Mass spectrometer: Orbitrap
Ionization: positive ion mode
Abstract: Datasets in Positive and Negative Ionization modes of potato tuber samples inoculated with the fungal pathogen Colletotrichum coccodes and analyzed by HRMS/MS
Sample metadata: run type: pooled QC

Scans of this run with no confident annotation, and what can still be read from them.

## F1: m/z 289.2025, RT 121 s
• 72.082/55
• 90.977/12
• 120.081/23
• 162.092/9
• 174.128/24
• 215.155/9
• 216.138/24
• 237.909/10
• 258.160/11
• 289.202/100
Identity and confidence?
Neutral losses: CH5N to 258.160. By mass alone: 174.128 C12H16N+, 120.081 C8H10N+. Possible markers: 120.081 (phenylalanine immonium).

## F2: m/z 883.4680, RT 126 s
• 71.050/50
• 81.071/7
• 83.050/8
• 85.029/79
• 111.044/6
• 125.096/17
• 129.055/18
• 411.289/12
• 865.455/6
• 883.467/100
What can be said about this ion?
Best ion formula, uncertain: C45H71O17+. This ion alone may not settle the call. Confidence 0.62.
Peak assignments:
m/z 71.050 C4H7O+
m/z 81.071 C6H9+
m/z 83.050 C5H7O+
m/z 85.029 C4H5O2+
m/z 111.044 C6H7O2+
m/z 125.096 C8H13O+
m/z 129.055 C6H9O3+
m/z 411.289 C27H39O3+
m/z 865.455 C45H69O16+ (H2O lost)
m/z 883.467 C45H71O17+ precursor

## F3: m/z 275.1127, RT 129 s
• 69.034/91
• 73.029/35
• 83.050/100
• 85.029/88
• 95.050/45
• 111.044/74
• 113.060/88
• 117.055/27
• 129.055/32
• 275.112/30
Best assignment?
Best ion formula, uncertain: C12H19O7+. Confidence 0.73.
Peak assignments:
m/z 69.034 C4H5O+
m/z 73.029 C3H5O2+
m/z 83.050 C5H7O+
m/z 85.029 C4H5O2+
m/z 95.050 C6H7O+
m/z 111.044 C6H7O2+
m/z 113.060 C6H9O2+
m/z 117.055 C5H9O3+
m/z 129.055 C6H9O3+
m/z 275.112 C12H19O7+ precursor

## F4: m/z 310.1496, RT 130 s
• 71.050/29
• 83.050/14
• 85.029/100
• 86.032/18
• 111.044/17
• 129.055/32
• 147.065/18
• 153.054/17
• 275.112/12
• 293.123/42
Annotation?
Best ion formula, uncertain: C12H24NO8+. This ion alone may not settle the call. Confidence 0.85.
Peak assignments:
m/z 71.050 C4H7O+
m/z 83.050 C5H7O+
m/z 85.029 C4H5O2+
m/z 111.044 C6H7O2+
m/z 129.055 C6H9O3+
m/z 147.065 C6H11O4+
m/z 153.054 C8H9O3+
m/z 275.112 C12H19O7+ (H2O + NH3 lost)
m/z 293.123 C12H21O8+ (NH3 lost)

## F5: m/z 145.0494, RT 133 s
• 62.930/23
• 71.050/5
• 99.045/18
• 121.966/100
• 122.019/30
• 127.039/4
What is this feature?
Ion formula C6H9O4+; adduct and structure open. Possibly formed in the source. Much of the strong signal is not assigned to this ion.

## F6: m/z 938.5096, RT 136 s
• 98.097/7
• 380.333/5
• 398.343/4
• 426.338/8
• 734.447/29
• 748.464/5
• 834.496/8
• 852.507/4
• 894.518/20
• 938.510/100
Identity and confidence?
Neutral losses: CO2 to 894.518. By mass alone: 98.097 C6H12N+.

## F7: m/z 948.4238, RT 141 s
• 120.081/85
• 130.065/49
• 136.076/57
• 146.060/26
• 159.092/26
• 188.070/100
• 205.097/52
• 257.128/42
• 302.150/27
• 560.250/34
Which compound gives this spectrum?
Likely formula C49H57N9O11 ([M+H]+, ion C49H58N9O11+). Class: Carboxylic acids and derivatives. Confidence 0.89.
Peak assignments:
m/z 120.081 C8H10N+
m/z 130.065 C9H8N+
m/z 136.076 C8H10NO+
m/z 146.060 C9H8NO+
m/z 159.092 C10H11N2+
m/z 188.070 C11H10NO2+
m/z 205.097 C11H13N2O2+
m/z 257.128 C15H17N2O2+
m/z 302.150 C16H20N3O3+

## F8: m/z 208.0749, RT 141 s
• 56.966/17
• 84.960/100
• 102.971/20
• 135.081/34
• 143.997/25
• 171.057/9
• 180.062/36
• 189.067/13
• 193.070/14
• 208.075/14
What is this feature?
Probably not a sample metabolite as such: calcium adduct ion, CaC8H17O2Na+. Confidence 0.62.

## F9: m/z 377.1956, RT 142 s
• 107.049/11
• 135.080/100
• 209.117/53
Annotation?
Likely Bisphenol A bis(2,3-dihydroxypropyl) ether, CC(C)(c1ccc(OCC(O)CO)cc1)c1ccc(OCC(O)CO)cc1 (C21H28O6, [M+H]+). Class: Benzene and substituted derivatives. Confidence 0.85.
Candidates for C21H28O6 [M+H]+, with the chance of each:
0.85 Bisphenol A bis(2,3-dihydroxypropyl) ether, CC(C)(c1ccc(OCC(O)CO)cc1)c1ccc(OCC(O)CO)cc1
0.15 none of these
Peak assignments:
m/z 107.049 C7H7O+
m/z 135.080 C9H11O+
m/z 209.117 C12H17O3+ from *C(C)(C)c1ccc(OCC(O)CO)cc1

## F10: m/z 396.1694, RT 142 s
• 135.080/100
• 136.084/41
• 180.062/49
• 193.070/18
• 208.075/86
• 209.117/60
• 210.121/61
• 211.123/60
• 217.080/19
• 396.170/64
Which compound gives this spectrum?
By mass alone: 135.080 C9H11O+.

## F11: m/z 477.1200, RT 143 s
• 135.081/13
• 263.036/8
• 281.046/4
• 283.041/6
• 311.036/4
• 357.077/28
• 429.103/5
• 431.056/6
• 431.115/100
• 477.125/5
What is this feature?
Neutral losses: CH2O2 to 431.115. By mass alone: 135.081 C9H11O+.

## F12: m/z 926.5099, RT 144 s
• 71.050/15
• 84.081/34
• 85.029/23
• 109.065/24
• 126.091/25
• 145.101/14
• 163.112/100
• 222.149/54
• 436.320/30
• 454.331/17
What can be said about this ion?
Likely formula C47H75NO17 ([M+H]+, ion C47H76NO17+). Class: Steroids and steroid derivatives. Confidence 0.82.
Peak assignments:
m/z 71.050 C4H7O+
m/z 84.081 C5H10N+
m/z 85.029 C4H5O2+
m/z 109.065 C7H9O+
m/z 126.091 C7H12NO+
m/z 145.101 C11H13+
m/z 163.112 C11H15O+
m/z 222.149 C13H20NO2+
m/z 436.320 C29H42NO2+
m/z 454.331 C29H44NO3+

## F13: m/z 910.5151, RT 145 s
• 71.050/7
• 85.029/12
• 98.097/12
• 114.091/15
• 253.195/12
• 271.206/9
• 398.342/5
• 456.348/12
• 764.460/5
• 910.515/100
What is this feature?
Likely formula C47H75NO16 ([M+H]+, ion C47H76NO16+). Class: Steroids and steroid derivatives. Confidence 0.86.
Candidates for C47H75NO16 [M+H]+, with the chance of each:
0.25 CC(=O)OC1CC(C)CN2C3CC4C5CC=C6CC(OC7OC(CO)C(OC8OC(C)C(O)C(O)C8O)C(O)C7OC7OC(C)C(O)C(O)C7O)CCC6(C)C5CCC4(C)C3C(C)C12
0.11 CC(=O)N1CC(C)CCC12OC1CC3C4CC=C5CC(OC6OC(CO)C(OC7OC(C)C(O)C(O)C7O)C(O)C6OC6OC(C)C(O)C(O)C6O)CCC5(C)C4CCC3(C)C1C2C (in silico)
0.64 none of these
Peak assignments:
m/z 71.050 C4H7O+
m/z 85.029 C4H5O2+
m/z 98.097 C6H12N+
m/z 114.091 C6H12NO+
m/z 253.195 C19H25+
m/z 271.206 C19H27O+
m/z 398.342 C27H44NO+
m/z 456.348 C29H46NO3+
m/z 764.460 C41H66NO12+
m/z 910.515 C47H76NO16+ precursor

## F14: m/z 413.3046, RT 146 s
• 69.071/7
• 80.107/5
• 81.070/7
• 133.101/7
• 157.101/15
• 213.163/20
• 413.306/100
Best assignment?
Best ion formula, uncertain: C27H41O3+. Confidence 0.70.
Candidates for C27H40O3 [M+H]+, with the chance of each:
0.06 CC1CCC2(OC1)OC1C=C3C4CC=C5CC(O)CCC5(C)C4CCC3(C)C1C2C
0.04 CC1COC23OC4CC5C6CCC7CC(=O)CCC7(C)C6CCC5(C)C4C2(C)C3C1
0.03 CC(CO)CC1=C2CC3C4CC=C5CC(O)CCC5(C)C4CCC3(C)C2C(C)C1=O
0.87 none of these
Peak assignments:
m/z 69.071 C5H9+
m/z 81.070 C6H9+
m/z 133.101 C10H13+
m/z 157.101 C12H13+
m/z 213.163 C16H21+
m/z 413.306 C27H41O3+ precursor

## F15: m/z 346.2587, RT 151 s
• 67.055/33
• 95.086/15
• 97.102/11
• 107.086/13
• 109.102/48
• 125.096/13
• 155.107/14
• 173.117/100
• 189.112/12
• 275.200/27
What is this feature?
Likely formula C18H32O5 ([M+NH4]+, ion C18H36NO5+). Class: Fatty Acyls. Confidence 0.86.
Peak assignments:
m/z 67.055 C5H7+
m/z 95.086 C7H11+
m/z 97.102 C7H13+
m/z 107.086 C8H11+
m/z 109.102 C8H13+
m/z 125.096 C8H13O+
m/z 155.107 C9H15O2+
m/z 173.117 C9H17O3+
m/z 189.112 C9H17O4+

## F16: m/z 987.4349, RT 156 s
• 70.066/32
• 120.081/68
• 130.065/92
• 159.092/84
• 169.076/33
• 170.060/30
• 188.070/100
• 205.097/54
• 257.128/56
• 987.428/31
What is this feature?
Best ion formula, uncertain: C51H59N10O11+. Confidence 0.58.
Peak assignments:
m/z 70.066 C4H8N+
m/z 120.081 C8H10N+
m/z 130.065 C9H8N+
m/z 159.092 C10H11N2+
m/z 169.076 C11H9N2+
m/z 170.060 C11H8NO+
m/z 188.070 C11H10NO2+
m/z 205.097 C11H13N2O2+
m/z 257.128 C15H17N2O2+
m/z 987.428 C51H59N10O11+ precursor

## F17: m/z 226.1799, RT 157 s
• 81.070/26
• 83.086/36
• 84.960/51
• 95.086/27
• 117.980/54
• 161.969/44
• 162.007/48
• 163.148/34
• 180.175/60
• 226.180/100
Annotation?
Ion formula C13H24NO2+; adduct and structure open. This scan alone may not settle the call. Confidence 0.98.
Peak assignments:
m/z 81.070 C6H9+
m/z 83.086 C6H11+
m/z 95.086 C7H11+
m/z 163.148 C12H19+ (CH5NO2 lost)
m/z 180.175 C12H22N+ (CH2O2 lost)
m/z 226.180 C13H24NO2+ precursor

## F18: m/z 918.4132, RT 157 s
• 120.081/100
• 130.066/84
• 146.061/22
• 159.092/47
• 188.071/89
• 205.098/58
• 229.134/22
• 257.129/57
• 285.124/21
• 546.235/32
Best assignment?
Likely formula C48H55N9O10 ([M+H]+, ion C48H56N9O10+). Confidence 0.75.
Peak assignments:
m/z 120.081 C8H10N+
m/z 130.066 C9H8N+
m/z 146.061 C9H8NO+
m/z 159.092 C10H11N2+
m/z 188.071 C11H10NO2+
m/z 205.098 C11H13N2O2+
m/z 229.134 C14H17N2O+
m/z 257.129 C15H17N2O2+
m/z 285.124 C16H17N2O3+

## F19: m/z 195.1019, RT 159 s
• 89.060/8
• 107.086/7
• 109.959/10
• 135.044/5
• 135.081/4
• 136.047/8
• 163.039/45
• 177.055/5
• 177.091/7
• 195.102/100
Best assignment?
Best ion formula, uncertain: C11H15O3+.

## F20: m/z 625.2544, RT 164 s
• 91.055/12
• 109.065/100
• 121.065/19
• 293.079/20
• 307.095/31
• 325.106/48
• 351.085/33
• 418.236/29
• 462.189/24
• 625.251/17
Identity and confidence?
Best ion formula, uncertain: C36H37N2O8+. This scan alone may not settle the call.

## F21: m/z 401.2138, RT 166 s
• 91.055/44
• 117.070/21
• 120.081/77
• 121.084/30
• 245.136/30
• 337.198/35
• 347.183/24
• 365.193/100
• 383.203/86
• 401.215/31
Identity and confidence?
Best ion formula, uncertain: C23H30NO5+. What was isolated is the M+1 isotope of that ion.

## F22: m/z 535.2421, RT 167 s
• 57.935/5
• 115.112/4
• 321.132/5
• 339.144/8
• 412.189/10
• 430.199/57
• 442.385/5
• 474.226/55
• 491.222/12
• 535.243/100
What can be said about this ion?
Best ion formula, uncertain: C28H36N2NaO7+. This ion alone may not settle the call. Confidence 0.72.
Peak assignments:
m/z 115.112 C7H15O+
m/z 321.132 C15H22NaO6+
m/z 339.144 C17H23O7+
m/z 412.189 C25H27NNaO3+
m/z 430.199 C25H29NNaO4+
m/z 474.226 C27H33NNaO5+ (CH3NO2 lost)
m/z 535.243 C28H36N2NaO7+ precursor

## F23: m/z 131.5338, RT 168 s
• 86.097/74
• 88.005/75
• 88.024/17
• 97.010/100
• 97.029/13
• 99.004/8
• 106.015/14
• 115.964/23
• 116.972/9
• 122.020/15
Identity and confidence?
Unassigned.

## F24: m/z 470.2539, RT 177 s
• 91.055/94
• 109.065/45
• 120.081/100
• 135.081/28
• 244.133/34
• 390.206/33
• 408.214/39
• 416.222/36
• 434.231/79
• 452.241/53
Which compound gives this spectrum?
Likely formula C27H35NO6 ([M+H]+, ion C27H36NO6+). Confidence 0.86.
Candidates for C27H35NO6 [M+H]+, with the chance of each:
0.12 CC(CC=CC1C2OC2(C)C(C)C2C(Cc3ccccc3)NC(=O)C12O)C(=O)C(C)(O)CC=O (in silico)
0.88 none of these
Peak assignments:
m/z 91.055 C7H7+
m/z 109.065 C7H9O+
m/z 120.081 C8H10N+
m/z 135.081 C9H11O+
m/z 244.133 C15H18NO2+
m/z 390.206 C25H28NO3+ (C2H8O3 lost)
m/z 416.222 C27H30NO3+ (3 H2O lost)

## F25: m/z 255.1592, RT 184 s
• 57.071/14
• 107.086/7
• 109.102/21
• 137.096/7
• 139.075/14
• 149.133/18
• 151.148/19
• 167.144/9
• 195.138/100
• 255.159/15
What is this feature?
Likely formula C14H22O4 ([M+H]+, ion C14H23O4+). Confidence 0.89.
Peak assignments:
m/z 57.071 C4H9+
m/z 107.086 C8H11+
m/z 109.102 C8H13+
m/z 137.096 C9H13O+
m/z 139.075 C8H11O2+
m/z 149.133 C11H17+
m/z 151.148 C11H19+
m/z 167.144 C11H19O+ (C3H4O3 lost)
m/z 195.138 C12H19O2+ (C2H4O2 lost)
m/z 255.159 C14H23O4+ precursor

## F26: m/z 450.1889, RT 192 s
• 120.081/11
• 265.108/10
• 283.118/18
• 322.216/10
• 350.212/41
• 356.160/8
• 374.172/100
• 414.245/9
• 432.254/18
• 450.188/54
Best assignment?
Likely formula C24H29NO6 ([M+Na]+, ion C24H29NNaO6+). This ion alone may not settle the call. Confidence 0.81.
Peak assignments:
m/z 120.081 C8H10N+
m/z 265.108 C14H17O5+
m/z 283.118 C14H19O6+
m/z 374.172 C22H25NNaO3+ (C2H4O3 lost)
m/z 450.188 C24H29NNaO6+ precursor

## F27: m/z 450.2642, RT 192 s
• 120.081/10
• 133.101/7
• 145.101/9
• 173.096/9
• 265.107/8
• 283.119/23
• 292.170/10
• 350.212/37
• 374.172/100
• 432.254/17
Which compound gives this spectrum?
Ion formula C28H36NO4+; adduct and structure open. This scan alone may not settle the call.

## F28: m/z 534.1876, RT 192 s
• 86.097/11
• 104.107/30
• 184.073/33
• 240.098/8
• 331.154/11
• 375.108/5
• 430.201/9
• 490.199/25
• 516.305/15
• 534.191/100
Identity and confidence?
Neutral losses: CO2 to 490.199. By mass alone: 104.107 C5H14NO+, 86.097 C5H12N+. Possible markers: 104.107 (choline). Ranked ion formulas (unconfirmed): C23H33N3NaO8S+ (score 0.24, explains 89%); C28H28N3O8+ (score 0.21, explains 84%).

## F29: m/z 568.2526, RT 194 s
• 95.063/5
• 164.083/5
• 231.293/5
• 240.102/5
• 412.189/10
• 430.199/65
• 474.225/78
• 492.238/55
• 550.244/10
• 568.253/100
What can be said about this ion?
Best ion formula, uncertain: C29H39NNaO9+. Confidence 0.51.
Peak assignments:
m/z 240.102 C15H14NO2+
m/z 412.189 C24H28O6+•
m/z 430.199 C25H29NNaO4+
m/z 474.225 C27H33NNaO5+ (C2H6O4 lost)
m/z 568.253 C29H39NNaO9+ precursor

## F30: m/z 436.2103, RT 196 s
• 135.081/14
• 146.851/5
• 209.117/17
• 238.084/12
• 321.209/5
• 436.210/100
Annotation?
Best ion formula, uncertain: C24H31NNaO5+. This ion alone may not settle the call. Confidence 0.66.
Peak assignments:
m/z 135.081 C9H11O+
m/z 209.117 C12H17O3+
m/z 238.084 C13H13NNaO2+
m/z 321.209 C22H27NO+•
m/z 436.210 C24H31NNaO5+ precursor
